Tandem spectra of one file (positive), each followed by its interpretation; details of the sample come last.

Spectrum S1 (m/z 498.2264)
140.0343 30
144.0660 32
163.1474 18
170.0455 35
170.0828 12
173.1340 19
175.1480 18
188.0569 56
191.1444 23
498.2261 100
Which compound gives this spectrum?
Fragments with one fitting formula: 173.1340 C13H17+, 170.0828 C8H12NO3+, 144.0660 C6H10NO3+. RT = 250 s

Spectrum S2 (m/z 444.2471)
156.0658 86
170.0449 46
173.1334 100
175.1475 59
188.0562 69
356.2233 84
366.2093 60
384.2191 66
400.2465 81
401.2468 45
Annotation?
Fragments with one fitting formula: 173.1334 C13H17+. RT = 250 s

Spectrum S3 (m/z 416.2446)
118.0870 37 C5H12NO2+
119.0868 37 C9H11+
126.0195 32 C5H4NO3+
156.0285 100
173.1324 41
174.0399 83 C6H8NO5+
175.1485 43 C13H19+
187.1491 90 C14H19+
196.0979 62 C10H14NO3+
370.2392 35 C23H32NO3+ loss of CH2O2
Identity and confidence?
C24H34NO5+; most likely C24H33NO5 as [M+H]+. No structure assigned. (p = 0.93). RT = 251 s

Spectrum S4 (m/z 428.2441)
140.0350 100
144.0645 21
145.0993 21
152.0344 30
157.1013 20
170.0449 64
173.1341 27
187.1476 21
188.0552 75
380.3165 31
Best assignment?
Fragments with one fitting formula: 173.1341 C13H17+, 140.0350 C6H6NO3+. RT = 252 s

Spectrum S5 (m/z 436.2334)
97.0658 32 C6H9O+
119.0864 45 C9H11+
120.0684 34
173.1308 38
175.1486 100 C13H19+
203.1438 43 C14H19O+
229.1599 34 C16H21O+
257.1550 42 C17H21O2+ loss of C6H13NO5
311.2029 39 C21H27O2+ loss of C2H7NO5
329.2128 96 C21H29O3+ loss of C2H5NO4
Best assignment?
C23H34NO7+; most likely C23H33NO7 as [M+H]+. No structure assigned. This scan alone may not settle the call. (p = 0.76). RT = 256 s

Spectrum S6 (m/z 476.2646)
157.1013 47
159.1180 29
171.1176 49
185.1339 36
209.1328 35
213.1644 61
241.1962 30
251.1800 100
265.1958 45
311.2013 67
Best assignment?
Fragments with one fitting formula: 171.1176 C13H15+, 159.1180 C12H15+. RT = 267 s

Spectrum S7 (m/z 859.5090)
208.0997 5
384.2554 8 C24H34NO3+
394.2407 9 C25H32NO3+
412.2490 27 C25H34NO4+
413.2557 5 C22H37O7+
430.2603 27 C25H36NO5+
431.2534 6
452.2422 100 C24H36O8+•
453.2447 49
454.2473 7
What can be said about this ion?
Ion formula probably C50H71N2O10+. This ion alone may not settle the call. (p = 0.54). RT = 271 s

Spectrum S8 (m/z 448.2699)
140.0348 88 C6H6NO3+
144.0664 54 C6H10NO3+
156.0662 59 C7H10NO3+
170.0453 75 C7H8NO4+
173.1327 80 C13H17+
187.1480 67
188.0556 100 C7H10NO5+
241.1963 39 C18H25+
384.2555 67 C24H34NO3+ loss of CH2O2 + H2O
412.2489 48 C25H34NO4+ loss of 2 H2O
Which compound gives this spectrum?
Ion formula probably C25H38NO6+. (p = 0.53). RT = 276 s.
Structure candidates for C25H37NO6 [M+H]+, most likely first: CC1=CC2CC(C)CCC2C(C)(C(O)=C2C(=O)C(CO)N(C)C2=O)C1C=CC(O)C(C)O (0.21); other (0.79)

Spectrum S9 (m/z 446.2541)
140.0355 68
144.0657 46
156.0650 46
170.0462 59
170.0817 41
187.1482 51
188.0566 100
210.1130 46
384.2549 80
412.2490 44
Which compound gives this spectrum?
Fragments with one fitting formula: 144.0657 C6H10NO3+, 140.0355 C6H6NO3+. RT = 278 s

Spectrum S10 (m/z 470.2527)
181.0843 10 C8H14NaO3+
192.0295 10 C9H6NO4+
209.0809 13
210.0416 14 C9H8NO5+
301.2158 10 C18H30NaO2+ loss of C7H7NO4
434.2315 9
440.2371 10
452.2435 16 C25H35NNaO5+ loss of H2O
468.2379 15
470.2516 100 C25H37NNaO6+ precursor
What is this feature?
Ion formula probably C25H37NNaO6+. (p = 0.79). RT = 280 s

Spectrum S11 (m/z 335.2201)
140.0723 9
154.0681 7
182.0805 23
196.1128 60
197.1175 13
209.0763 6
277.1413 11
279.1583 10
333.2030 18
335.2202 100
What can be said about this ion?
Ion formula probably C18H32NaO4+. This ion alone may not settle the call. RT = 281 s

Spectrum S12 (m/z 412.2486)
119.0863 40 C9H11+
140.0356 35 C6H6NO3+
156.0652 35
170.0460 19 C7H8NO4+
171.1194 23
173.1336 46 C13H17+
187.1491 34 C14H19+
188.0575 29
210.1129 100 C11H16NO3+
384.2550 73 C24H34NO3+ loss of CO
Best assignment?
Ion formula probably C25H34NO4+. (p = 0.70). RT = 283 s

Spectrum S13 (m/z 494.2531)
99.0430 6 C3H8NaO2+
123.0424 11
209.0801 7
236.1508 55 C10H22NO5+
253.1094 6 C13H17O5+
267.1219 8 C12H20NaO5+
404.2282 6
434.2266 19
464.2414 14 C26H35NNaO5+ loss of CH2O
494.2533 100 C27H37NNaO6+ precursor
What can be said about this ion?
Ion formula probably C27H37NNaO6+. (p = 0.73). RT = 288 s

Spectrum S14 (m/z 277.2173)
79.0550 59 C6H7+ loss of C12H22O2
81.0716 57
91.0550 60 C7H7+ loss of C11H22O2
93.0717 100
95.0862 92 C7H11+ loss of C11H18O2
107.0862 71 C8H11+ loss of C10H18O2
109.1019 64 C8H13+ loss of C10H16O2
121.1014 63 C9H13+ loss of C9H16O2
133.1021 75 C10H13+ loss of C8H16O2
147.1181 81 C11H15+ loss of C7H14O2
What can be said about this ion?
Composition C18H29O2+; not identified further. (p = 1.00). RT = 291 s

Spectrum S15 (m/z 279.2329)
67.0561 20
79.0557 19
81.0708 63 C6H9+ loss of C12H22O2
93.0706 27 C7H9+ loss of C11H22O2
95.0865 100 C7H11+ loss of C11H20O2
105.0714 21 C8H9+ loss of C10H22O2
107.0876 32
109.1027 52 C8H13+ loss of C10H18O2
133.1026 21 C10H13+ loss of C8H18O2
147.1171 21 C11H15+ loss of C7H16O2
What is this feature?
Likely the lipid FA 18:3 (C18H30O2, [M+H]+). (p = 0.80). RT = 293 s

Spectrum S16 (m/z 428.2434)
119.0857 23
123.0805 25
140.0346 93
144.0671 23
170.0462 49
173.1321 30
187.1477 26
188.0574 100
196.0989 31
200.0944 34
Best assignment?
Fragments with one fitting formula: 140.0346 C6H6NO3+, 119.0857 C9H11+. RT = 294 s

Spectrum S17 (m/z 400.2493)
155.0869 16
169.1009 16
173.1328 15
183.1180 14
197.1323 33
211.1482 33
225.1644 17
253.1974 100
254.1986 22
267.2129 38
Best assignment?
Fragments with one fitting formula: 173.1328 C13H17+, 155.0869 C12H11+. RT = 297 s

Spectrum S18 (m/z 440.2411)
123.0426 3
123.0804 2 C8H11O+
128.0329 13 C3H7NNaO3+
137.0561 2
309.2198 5 C20H30NaO+ loss of C4H5NO4
335.1995 40 C21H28NaO2+ loss of C3H7NO3
336.2032 14
353.2108 2 C21H30NaO3+ loss of C3H5NO2
422.2269 4
440.2421 100 C24H35NNaO5+ precursor
Annotation?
C24H35NNaO5+; most likely C24H35NO5 as [M+Na]+. No structure assigned. (p = 0.88). RT = 298 s

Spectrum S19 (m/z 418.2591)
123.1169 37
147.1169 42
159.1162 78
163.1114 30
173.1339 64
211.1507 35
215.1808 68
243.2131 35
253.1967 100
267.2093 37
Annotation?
Mass differences fit C8H13NO5 to 215.1808. Fragments with one fitting formula: 173.1339 C13H17+, 123.1169 C9H15+. RT = 300 s

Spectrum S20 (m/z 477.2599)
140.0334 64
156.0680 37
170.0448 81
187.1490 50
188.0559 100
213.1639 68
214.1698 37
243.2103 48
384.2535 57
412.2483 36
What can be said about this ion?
Not annotated. RT = 306 s

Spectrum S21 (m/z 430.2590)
95.0863 19 C7H11+
123.0810 26 C8H11O+
140.0363 26
145.1024 19 C11H13+
152.0709 18 C8H10NO2+
161.1335 58 C12H17+
170.0435 18
170.0816 53 C8H12NO3+
173.1319 20
273.2219 100 C19H29O+ loss of C6H7NO4
What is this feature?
C25H36NO5+; most likely C25H35NO5 as [M+H]+. No structure assigned. This scan alone may not settle the call. (p = 0.79). RT = 308 s.
Structure candidates for C25H35NO5 [M+H]+, most likely first: CC1=CC2CC(C)CCC2C2(C)C(=C3C(=O)C(CO)N(C)C3=O)OC(C=CC(C)O)C12 (0.10); other (0.90)

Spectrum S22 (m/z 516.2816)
84.0822 32 C5H10N+
123.0422 16
155.1173 22
183.1144 14 C9H15N2O2+
223.1082 25 C11H15N2O3+
231.1505 53 C14H19N2O+
232.1512 17
259.1443 25 C13H17N5O+•
334.1771 100 C17H24N3O4+ loss of C9H14N2O2
335.1783 25
Best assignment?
C26H38N5O6+; most likely C26H37N5O6 as [M+H]+. No structure assigned. (p = 0.88). RT = 317 s

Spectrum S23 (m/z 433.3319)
107.0862 6 C8H11+
123.0808 6 C8H11O+
147.1191 11
159.1190 9
161.1330 53 C12H17+
166.0491 12
255.2107 36
273.2219 100 C19H29O+ loss of C8H16O3
274.2245 17
415.3198 11
Identity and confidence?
Composition C27H45O4+; not identified further. This scan alone may not settle the call. (p = 0.93). RT = 322 s.
Structure candidates for C27H44O4 [M+H]+, most likely first: CC1COC(C2(O)OC3CC4C5CCC6CC(O)CCC6(C)C5CCC4(C)C3C2C)C1 (0.11); Barbourgenin, CC1C2C(CC3C4CCC5CC(O)CCC5(C)C4CCC32C)OC12CCC(CO)CO2 (0.09); CC1COC2(OC3CC4C5CCC6CC(O)CCC6(C)C5CCC4(C)C3C2C)C(O)C1 (0.05); CC1COC2(OC3CC4C5CCC6CC(O)CCC6(C)C5CCC4(C)C3C2C)C1CO (0.04); other (0.71)

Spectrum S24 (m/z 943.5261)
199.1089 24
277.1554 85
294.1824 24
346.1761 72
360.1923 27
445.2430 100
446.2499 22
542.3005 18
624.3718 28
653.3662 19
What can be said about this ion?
No confident match or formula. RT = 326 s

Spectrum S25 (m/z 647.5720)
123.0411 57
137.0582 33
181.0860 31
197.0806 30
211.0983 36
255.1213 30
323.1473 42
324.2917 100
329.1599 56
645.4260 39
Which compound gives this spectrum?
The ion at 324.2917 would be the monomer if this is a proton-bound dimer. RT = 330 s

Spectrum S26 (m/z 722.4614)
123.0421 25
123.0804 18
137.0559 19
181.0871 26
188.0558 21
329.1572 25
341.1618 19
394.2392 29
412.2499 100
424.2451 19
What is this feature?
Ranked ion formulas (unconfirmed): C38H64N3O10+, score 0.16. RT = 336 s

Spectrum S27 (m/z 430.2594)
95.0854 43 C7H11+
123.0434 45
123.0825 42
140.0358 94 C6H6NO3+
145.1009 52
173.1338 62 C13H17+
188.0534 62
210.1137 100 C11H16NO3+
271.2065 42 C19H27O+ loss of C6H9NO4
384.2545 99 C24H34NO3+ loss of CH2O2
Best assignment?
C25H36NO5+; most likely C25H35NO5 as [M+H]+. No structure assigned. This scan alone may not settle the call. (p = 0.91). RT = 338 s

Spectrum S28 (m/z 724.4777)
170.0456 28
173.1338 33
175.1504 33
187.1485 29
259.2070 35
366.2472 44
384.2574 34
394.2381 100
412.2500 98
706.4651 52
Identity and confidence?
Fragments with one fitting formula: 173.1338 C13H17+. RT = 351 s

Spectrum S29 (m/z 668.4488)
100.1118 11 C6H14N+
196.1360 35
200.1661 25 C11H22NO2+
210.1498 100 C12H20NO2+
211.1531 14
214.1448 28 C11H20NO3+
228.1610 63 C12H22NO3+
314.1982 23 C16H28NO5+
328.2136 35 C17H30NO5+
541.3465 17
Identity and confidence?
[M+H]+ of C35H61N3O9; a weak lead is CCC(C)C1C(=O)OC(C(C)C)C(=O)N(C)C(CC(C)C)C(=O)OC(C(C)C)C(=O)N(C)C(C(C)C)C(=O)OC(C(C)C)C(=O)N1C or something close to it. Class: Peptidomimetics. (p = 0.52). RT = 354 s.
Structure candidates for C35H61N3O9 [M+H]+, most likely first: Enniatin A1, CCC(C)C1C(=O)OC(C(C)C)C(=O)N(C)C(C(C)CC)C(=O)OC(C(C)C)C(=O)N(C)C(C(C)C)C(=O)OC(C(C)C)C(=O)N1C (0.30); CCC(C)C1C(=O)OC(C(C)C)C(=O)N(C)C(CC(C)C)C(=O)OC(C(C)C)C(=O)N(C)C(C(C)C)C(=O)OC(C(C)C)C(=O)N1C (0.07); Enniatin E, CCC(C)C1C(=O)OC(C(C)C)C(=O)N(C)C(C(C)C)C(=O)OC(C(C)C)C(=O)N(C)C(CC(C)C)C(=O)OC(C(C)C)C(=O)N1C (0.04); CCC(C)C1C(=O)OC(C(C)C)C(=O)N(C)C(C(C)C)C(=O)OC(C(C)C)C(=O)N(C)C(C(C)C)C(=O)OC(CC(C)C)C(=O)N1C (0.03); other (0.56)

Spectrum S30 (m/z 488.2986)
97.0661 13 C6H9O+
123.0790 12 C6H12NaO+
137.0566 18
139.0746 12 C6H12NaO2+
209.0804 20
223.0943 14
264.1217 22 C12H19NNaO4+
432.2369 19 C22H35NNaO6+ loss of C4H8
434.2553 32
488.2995 100 C26H43NNaO6+ precursor
Best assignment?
Ion formula probably C26H43NNaO6+. This scan alone may not settle the call. (p = 0.79). RT = 360 s

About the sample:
Organism: Ochroconis constricta
Mass spectrometer: impact HD
Preparation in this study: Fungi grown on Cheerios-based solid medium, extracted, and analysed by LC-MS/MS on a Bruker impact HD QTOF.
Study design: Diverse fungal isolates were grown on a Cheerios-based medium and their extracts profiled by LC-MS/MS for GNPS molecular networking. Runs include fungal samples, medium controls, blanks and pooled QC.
Material: fungal culture extract
Medium: Cheerios-based medium
Data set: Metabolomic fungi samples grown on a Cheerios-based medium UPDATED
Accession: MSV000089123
